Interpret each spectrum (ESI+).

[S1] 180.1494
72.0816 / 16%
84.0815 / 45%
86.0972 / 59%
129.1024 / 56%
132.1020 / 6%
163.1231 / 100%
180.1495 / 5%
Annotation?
Precursor loses NH3 to 163.1231. Small ions: 163.1231 C10H15N2+. RT = 51 s

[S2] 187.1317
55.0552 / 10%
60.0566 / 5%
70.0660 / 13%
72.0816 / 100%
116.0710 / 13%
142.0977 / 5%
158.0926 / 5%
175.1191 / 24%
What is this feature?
Small ions: 142.0977 C6H12N3O+, 116.0710 C5H10NO2+. RT = 21 s

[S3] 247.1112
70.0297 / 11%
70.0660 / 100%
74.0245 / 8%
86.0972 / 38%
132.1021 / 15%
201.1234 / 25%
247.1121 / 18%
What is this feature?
Peaks explained: 201.1234 C9H17N2O3+, 132.1021 C6H14NO2+, 86.0972 C5H12N+, 70.0660 C4H8N+. Tentative composition C10H19N2O3S+. RT = 52 s.
Ranked candidates for C10H18N2O3S [M+H]+: Prolyl-Methionine, CSCCC(NC(=O)C1CCCN1)C(=O)O, p=0.24; other, p=0.76

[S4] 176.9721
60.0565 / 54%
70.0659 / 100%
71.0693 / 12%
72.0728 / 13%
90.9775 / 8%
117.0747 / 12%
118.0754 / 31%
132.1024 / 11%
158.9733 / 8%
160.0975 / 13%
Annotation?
No annotation. RT = 13 s

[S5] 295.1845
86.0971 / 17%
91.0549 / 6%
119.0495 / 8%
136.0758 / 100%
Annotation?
Candidate ion formulas, none certain: C16H27N2OS+ 0.11. Small ions: 136.0758 C8H10NO+, 91.0549 C7H7+. RT = 70 s

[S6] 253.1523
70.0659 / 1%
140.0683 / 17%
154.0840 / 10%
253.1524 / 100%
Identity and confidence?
Peaks explained: 154.0840 C6H13NNaO2+, 140.0683 C5H11NNaO2+, 70.0659 C4H8N+. Tentative composition C11H22N2NaO3+. Class: Carboxylic acids and derivatives. RT = 50 s.
Ranked candidates for C11H22N2O3 [M+Na]+: Leucylvaline, CC(C)CC(N)C(=O)NC(C(=O)O)C(C)C, p=0.13; other, p=0.87

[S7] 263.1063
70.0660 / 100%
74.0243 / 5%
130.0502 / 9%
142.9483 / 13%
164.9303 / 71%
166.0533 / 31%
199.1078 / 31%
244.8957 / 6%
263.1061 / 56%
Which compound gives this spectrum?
Ion C10H19N2O4S+, likely [M+H]+ of C10H18N2O4S; structure open. Class: Carboxylic acids and derivatives. This scan alone may not settle the call. RT = 17 s.
Ranked candidates for C10H18N2O4S [M+H]+: CS(=O)CCC(NC(=O)C1CCCN1)C(=O)O (in silico), p=0.19; other, p=0.81

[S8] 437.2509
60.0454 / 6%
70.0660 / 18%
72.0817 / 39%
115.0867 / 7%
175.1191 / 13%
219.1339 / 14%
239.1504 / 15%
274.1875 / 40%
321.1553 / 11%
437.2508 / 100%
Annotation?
Fragments: 274.1875 C11H24N5O3+, 239.1504 C11H19N4O2+, 72.0817 C4H10N+, 70.0660 C4H8N+. Tentatively Val-Arg-Tyr, CC(C)C(N)C(=O)NC(CCCN=C(N)N)C(=O)NC(Cc1ccc(O)cc1)C(=O)O or a related isomer (C20H32N6O5, [M+H]+). RT = 45 s.
Ranked candidates for C20H32N6O5 [M+H]+: Val-Arg-Tyr, CC(C)C(N)C(=O)NC(CCCN=C(N)N)C(=O)NC(Cc1ccc(O)cc1)C(=O)O, p=0.29; other, p=0.71

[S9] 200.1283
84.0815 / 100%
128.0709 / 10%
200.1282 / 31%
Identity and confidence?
Peaks explained: 128.0709 C6H10NO2+, 84.0815 C5H10N+. Ion C10H18NO3+, likely [M+H]+ of C10H17NO3; structure open. RT = 35 s

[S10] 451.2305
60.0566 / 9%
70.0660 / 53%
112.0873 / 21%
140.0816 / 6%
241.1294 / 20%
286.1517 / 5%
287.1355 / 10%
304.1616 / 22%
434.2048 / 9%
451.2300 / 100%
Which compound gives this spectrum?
Peaks explained: 304.1616 C11H22N5O5+, 241.1294 C10H17N4O3+, 112.0873 C5H10N3+, 70.0660 C4H8N+. Tentatively Arg-Phe-Glu, NC(N)=NCCCC(N)C(=O)NC(Cc1ccccc1)C(=O)NC(CCC(=O)O)C(=O)O or a related isomer (C20H30N6O6, [M+H]+). RT = 48 s

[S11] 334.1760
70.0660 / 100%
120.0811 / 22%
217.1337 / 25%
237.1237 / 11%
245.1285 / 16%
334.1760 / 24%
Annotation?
Assigned ions: 245.1285 C14H17N2O2+, 217.1337 C13H17N2O+, 120.0811 C8H10N+, 70.0660 C4H8N+. Ion C17H24N3O4+, likely [M+H]+ of C17H23N3O4; structure open. RT = 64 s.
Ranked candidates for C17H23N3O4 [M+H]+: Pro-Phe-Ala, CC(NC(=O)C(Cc1ccccc1)NC(=O)C1CCCN1)C(=O)O, p=0.43; Phe-Pro-Ala, CC(NC(=O)C1CCCN1C(=O)C(N)Cc1ccccc1)C(=O)O, p=0.06; O=C(O)CCNC(=O)C(Cc1ccccc1)NC(=O)C1CCCN1 (in silico), p=0.04; other, p=0.47

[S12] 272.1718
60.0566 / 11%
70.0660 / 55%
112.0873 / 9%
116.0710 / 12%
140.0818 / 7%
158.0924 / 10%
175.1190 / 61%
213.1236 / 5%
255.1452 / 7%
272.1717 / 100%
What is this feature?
Main product ions: 255.1452 C11H19N4O3+, 175.1190 C6H15N4O2+, 158.0924 C6H12N3O2+, 116.0710 C5H10NO2+, 112.0873 C5H10N3+, 70.0660 C4H8N+. Tentatively Prolylarginine, N=C(N)NCCCC(NC(=O)C1CCCN1)C(=O)O or a related isomer (C11H21N5O3, [M+H]+). RT = 16 s.
Ranked candidates for C11H21N5O3 [M+H]+: Prolylarginine, N=C(N)NCCCC(NC(=O)C1CCCN1)C(=O)O, p=0.63; other, p=0.37

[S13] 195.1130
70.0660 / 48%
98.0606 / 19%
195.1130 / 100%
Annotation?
Tentatively O=C1C2CCCN2C(=O)C2CCCN12 or a related isomer (C10H14N2O2, [M+H]+). RT = 54 s.
Ranked candidates for C10H14N2O2 [M+H]+: O=C1C2CCCN2C(=O)C2CCCN12, p=0.68; other, p=0.32

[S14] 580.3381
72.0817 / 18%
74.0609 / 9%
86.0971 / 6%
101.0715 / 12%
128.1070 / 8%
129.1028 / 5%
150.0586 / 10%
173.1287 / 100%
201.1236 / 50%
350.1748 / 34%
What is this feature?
Small ions: 173.1287 C8H17N2O2+, 128.1070 C7H14NO+, 101.0715 C4H9N2O+. RT = 56 s

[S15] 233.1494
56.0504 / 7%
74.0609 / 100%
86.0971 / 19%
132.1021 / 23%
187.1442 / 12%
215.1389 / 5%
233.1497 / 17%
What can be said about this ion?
Fragment formulas: 132.1021 C6H14NO2+, 74.0609 C3H8NO+. Ion C10H21N2O4+, likely [M+H]+ of C10H20N2O4; structure open. RT = 48 s.
Ranked candidates for C10H20N2O4 [M+H]+: Threonylleucine, CC(C)CC(NC(=O)C(N)C(C)O)C(=O)O, p=0.30; Thr-Ile, CCC(C)C(NC(=O)C(N)C(C)O)C(=O)O, p=0.10; other, p=0.60

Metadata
Mass spectrometer: Q Exactive Focus
Study design: Training dataset for computational metabolomics workshops. Pseudomonas aeruginosa PA14 wild type is compared with an M1 mutant, alongside medium controls and pooled QC samples.
Preparation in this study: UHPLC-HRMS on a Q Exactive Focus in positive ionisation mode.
Run details: run type: medium control; method: UHPLC-HRMS Q Exactive Focus positive mode
Title: PA M1 PA14 dataset workshop material
Accession: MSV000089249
